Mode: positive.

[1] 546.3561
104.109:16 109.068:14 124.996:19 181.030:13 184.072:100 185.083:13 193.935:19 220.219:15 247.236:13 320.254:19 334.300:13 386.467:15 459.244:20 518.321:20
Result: Tentatively the lipid LPC 20:3 (C28H52NO7P, [M+H]+). Retention 407 s.

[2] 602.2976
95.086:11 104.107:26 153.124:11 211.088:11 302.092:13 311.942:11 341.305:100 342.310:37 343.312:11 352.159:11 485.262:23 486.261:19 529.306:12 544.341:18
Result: Small ions: 104.107 C5H14NO+, 95.086 C7H11+. Formula: undetermined. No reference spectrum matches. Retention 417 s.

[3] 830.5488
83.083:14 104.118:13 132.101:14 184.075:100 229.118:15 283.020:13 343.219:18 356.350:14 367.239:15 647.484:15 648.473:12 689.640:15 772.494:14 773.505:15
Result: Tentative composition C42H82NNaO11P+. Another ion of the same compound would help confirm this. Retention 472 s.
Peaks:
356.350 = C22H46NO2+
132.101 = C6H14NO2+

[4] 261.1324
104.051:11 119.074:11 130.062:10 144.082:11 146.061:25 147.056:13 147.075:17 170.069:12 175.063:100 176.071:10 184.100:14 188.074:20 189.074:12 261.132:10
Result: Mass differences fit C3H9NO2 to 170.069. Formula: undetermined. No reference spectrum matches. Retention 642 s.

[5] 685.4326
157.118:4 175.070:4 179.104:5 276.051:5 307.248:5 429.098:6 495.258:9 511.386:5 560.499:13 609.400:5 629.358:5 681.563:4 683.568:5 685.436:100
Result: Tentative composition C42H63NaO4P+. Another ion of the same compound would help confirm this. Retention 764 s.

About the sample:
Species named by the depositors: Homo sapiens
Mass spectrometer: maXis
Preparation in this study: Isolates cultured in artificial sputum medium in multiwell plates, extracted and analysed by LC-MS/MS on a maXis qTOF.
Medium: artificial sputum medium
Material: culture
Project: CF Strains ASM Media
Keywords: Cystic Fibrosis, isolates, pathogen
Repository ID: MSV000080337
